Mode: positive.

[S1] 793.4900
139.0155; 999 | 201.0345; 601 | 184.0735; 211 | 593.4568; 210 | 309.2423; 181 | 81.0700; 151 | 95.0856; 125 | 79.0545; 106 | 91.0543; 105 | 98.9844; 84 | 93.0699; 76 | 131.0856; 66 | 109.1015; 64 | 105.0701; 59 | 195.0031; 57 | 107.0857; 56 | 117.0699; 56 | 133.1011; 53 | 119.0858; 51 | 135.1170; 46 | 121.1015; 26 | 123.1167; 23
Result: Fragments with one fitting formula: 133.1011 C10H13+, 131.0856 C10H11+, 119.0858 C9H11+, 117.0699 C9H9+, 109.1015 C8H13+, 107.0857 C8H11+, 105.0701 C8H9+, 95.0856 C7H11+, 93.0699 C7H9+, 91.0543 C7H7+, 81.0700 C6H9+, 79.0545 C6H7+. Formula: undetermined. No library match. It comes off at 6.0 min.

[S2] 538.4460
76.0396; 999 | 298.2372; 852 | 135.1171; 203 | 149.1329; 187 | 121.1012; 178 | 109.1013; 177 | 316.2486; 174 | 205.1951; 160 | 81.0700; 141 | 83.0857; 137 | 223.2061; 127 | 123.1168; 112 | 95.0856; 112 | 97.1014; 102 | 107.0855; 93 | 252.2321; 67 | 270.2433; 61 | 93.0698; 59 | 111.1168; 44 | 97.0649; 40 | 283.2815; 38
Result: Tentatively CCCCCC=CCCCCCCCC(=O)OC(CCCCCCC)CCCCCCC(=O)NCC(=O)O or a related isomer (C32H59NO5, [M+H]+). Confidence 0.51. It comes off at 6.0 min.
Peak assignments: 76.0396 C2H6NO2+; 81.0700 C6H9+; 83.0857 C6H11+; 93.0698 C7H9+; 95.0856 C7H11+; 97.1014 C7H13+; 107.0855 C8H11+; 109.1013 C8H13+; 111.1168 C8H15+; 121.1012 C9H13+; 123.1168 C9H15+; 135.1171 C10H15+; 149.1329 C11H17+; 205.1951 C15H25+; 223.2061 C15H27O+; 252.2321 C16H30NO+; 270.2433 C16H32NO2+; 298.2372 C17H32NO3+; 316.2486 C17H34NO4+

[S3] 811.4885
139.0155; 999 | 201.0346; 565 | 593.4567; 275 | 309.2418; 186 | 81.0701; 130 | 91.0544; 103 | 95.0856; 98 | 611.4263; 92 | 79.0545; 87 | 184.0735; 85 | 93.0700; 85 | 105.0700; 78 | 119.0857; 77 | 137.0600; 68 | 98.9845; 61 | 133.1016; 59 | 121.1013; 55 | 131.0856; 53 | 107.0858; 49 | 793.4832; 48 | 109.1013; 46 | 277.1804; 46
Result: Fragments with one fitting formula: 137.0600 C8H9O2+, 133.1016 C10H13+, 131.0856 C10H11+, 121.1013 C9H13+, 119.0857 C9H11+, 105.0700 C8H9+, 95.0856 C7H11+, 93.0700 C7H9+, 91.0544 C7H7+, 81.0701 C6H9+, 79.0545 C6H7+. Formula: undetermined. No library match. It comes off at 5.9 min.

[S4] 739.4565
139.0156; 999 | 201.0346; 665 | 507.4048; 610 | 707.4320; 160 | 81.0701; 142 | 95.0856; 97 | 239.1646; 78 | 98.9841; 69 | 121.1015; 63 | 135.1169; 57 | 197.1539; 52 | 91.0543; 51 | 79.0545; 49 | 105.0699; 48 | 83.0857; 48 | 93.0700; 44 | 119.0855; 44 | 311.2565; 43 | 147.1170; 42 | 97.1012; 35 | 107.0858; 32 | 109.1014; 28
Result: Losses from the precursor: CH4O to 707.4320. Fragments with one fitting formula: 135.1169 C10H15+, 121.1015 C9H13+, 95.0856 C7H11+, 91.0543 C7H7+, 81.0701 C6H9+. Formula: undetermined. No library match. It comes off at 5.9 min.

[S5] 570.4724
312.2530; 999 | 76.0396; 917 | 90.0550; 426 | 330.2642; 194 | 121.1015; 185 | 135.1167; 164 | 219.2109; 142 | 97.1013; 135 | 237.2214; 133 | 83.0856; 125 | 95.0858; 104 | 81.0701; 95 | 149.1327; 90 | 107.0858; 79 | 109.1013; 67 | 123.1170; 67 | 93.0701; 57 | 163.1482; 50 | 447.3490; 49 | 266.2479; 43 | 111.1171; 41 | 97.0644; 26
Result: C33H64NO6+; most likely C33H63NO6 as [M+H]+. No structure assigned. Confidence 0.82. It comes off at 6.0 min.
Ranked candidates for C33H63NO6 [M+H]+: COC(=O)CNC(=O)CC(CCCCCCCCCC(C)C)OC(=O)CC(O)CCCCCCCCCC(C)C (in silico) 0.14; CC(C)CCCCCCCCCCC(CC(=O)NCC(=O)O)OC(=O)CC(O)CCCCCCCCCC(C)C (in silico) 0.03; other 0.83
Peak assignments: 76.0396 C2H6NO2+; 81.0701 C6H9+; 83.0856 C6H11+; 90.0550 C3H8NO2+; 93.0701 C7H9+; 95.0858 C7H11+; 97.1013 C7H13+; 107.0858 C8H11+; 109.1013 C8H13+; 111.1171 C8H15+; 121.1015 C9H13+; 123.1170 C9H15+; 135.1167 C10H15+; 149.1327 C11H17+; 163.1482 C12H19+; 219.2109 C16H27+; 237.2214 C16H29O+; 266.2479 C17H32NO+; 312.2530 C18H34NO3+; 330.2642 C18H36NO4+

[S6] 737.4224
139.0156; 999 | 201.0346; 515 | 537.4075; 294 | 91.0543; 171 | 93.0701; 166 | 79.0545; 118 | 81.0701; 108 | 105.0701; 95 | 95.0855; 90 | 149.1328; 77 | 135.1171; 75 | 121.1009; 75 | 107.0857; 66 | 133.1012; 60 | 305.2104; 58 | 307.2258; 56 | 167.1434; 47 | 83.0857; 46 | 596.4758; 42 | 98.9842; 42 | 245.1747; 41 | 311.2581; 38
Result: Fragments with one fitting formula: 149.1328 C11H17+, 135.1171 C10H15+, 133.1012 C10H13+, 121.1009 C9H13+, 107.0857 C8H11+, 105.0701 C8H9+, 95.0855 C7H11+, 93.0701 C7H9+, 91.0543 C7H7+, 81.0701 C6H9+, 79.0545 C6H7+. Formula: undetermined. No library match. It comes off at 5.9 min.

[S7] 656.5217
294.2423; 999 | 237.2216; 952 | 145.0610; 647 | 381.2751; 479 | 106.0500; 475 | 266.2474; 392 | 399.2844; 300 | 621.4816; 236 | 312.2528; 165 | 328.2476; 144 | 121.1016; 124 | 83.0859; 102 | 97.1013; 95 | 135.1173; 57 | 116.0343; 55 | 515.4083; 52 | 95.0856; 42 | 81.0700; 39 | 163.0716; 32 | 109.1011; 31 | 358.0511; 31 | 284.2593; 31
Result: C36H70N3O7+; most likely C36H66N2O7 as [M+NH4]+. No structure assigned. Class: Carboxylic acids and derivatives. Confidence 0.91. It comes off at 5.9 min.
Ranked candidates for C36H66N2O7 [M+NH4]+: CC(C)CCCCCCCC=CCCC(=O)OC(CCCCCCCCCCC(C)C)CC(=O)NCC(=O)NC(CO)C(=O)O 0.08; CCCCCC=CCCCCCCCC(=O)OC(CCCCCCCC)CCCCCCC(=O)NCC(=O)NC(CO)C(=O)O 0.05; CCCCCC=CCCCCCCCC(=O)OC(CCCCCCC)CCCCCCCC(=O)NCC(=O)NC(CO)C(=O)O (in silico) 0.03; other 0.84
Peak assignments: 83.0859 C6H11+; 95.0856 C7H11+; 97.1013 C7H13+; 106.0500 C3H8NO3+; 116.0343 C4H6NO3+; 121.1016 C9H13+; 135.1173 C10H15+; 145.0610 C5H9N2O3+; 237.2216 C16H29O+; 266.2474 C17H32NO+; 294.2423 C18H32NO2+; 312.2528 C18H34NO3+; 328.2476 C18H34NO4+; 381.2751 C21H37N2O4+; 515.4083 C33H55O4+

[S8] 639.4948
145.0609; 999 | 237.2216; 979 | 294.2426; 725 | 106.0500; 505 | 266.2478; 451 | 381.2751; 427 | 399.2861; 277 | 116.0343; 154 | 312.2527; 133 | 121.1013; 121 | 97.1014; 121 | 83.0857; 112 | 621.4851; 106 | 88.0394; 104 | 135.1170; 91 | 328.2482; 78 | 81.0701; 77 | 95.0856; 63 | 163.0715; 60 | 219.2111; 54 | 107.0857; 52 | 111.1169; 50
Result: C36H67N2O7+; most likely C36H66N2O7 as [M+H]+. No structure assigned. Class: Carboxylic acids and derivatives. Confidence 0.99. It comes off at 5.9 min.
Ranked candidates for C36H66N2O7 [M+H]+: CC(C)CCCCCCCC=CCCC(=O)OC(CCCCCCCCCCC(C)C)CC(=O)NCC(=O)NC(CO)C(=O)O 0.30; CCCCCC=CCCCCCCCC(=O)OC(CCCCCCCC)CCCCCCC(=O)NCC(=O)NC(CO)C(=O)O 0.11; other 0.59
Peak assignments: 81.0701 C6H9+; 83.0857 C6H11+; 88.0394 C3H6NO2+; 95.0856 C7H11+; 97.1014 C7H13+; 106.0500 C3H8NO3+; 107.0857 C8H11+; 111.1169 C8H15+; 116.0343 C4H6NO3+; 121.1013 C9H13+; 135.1170 C10H15+; 145.0609 C5H9N2O3+; 163.0715 C5H11N2O4+; 219.2111 C16H27+; 237.2216 C16H29O+; 266.2478 C17H32NO+; 294.2426 C18H32NO2+; 312.2527 C18H34NO3+; 328.2482 C18H34NO4+; 381.2751 C21H37N2O4+; 399.2861 C21H39N2O5+; 621.4851 C36H65N2O6+ loss of H2O

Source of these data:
Acquired on: Q-Exactive
Run type: blank
Dataset: Pseudonitzschia Metabolomes
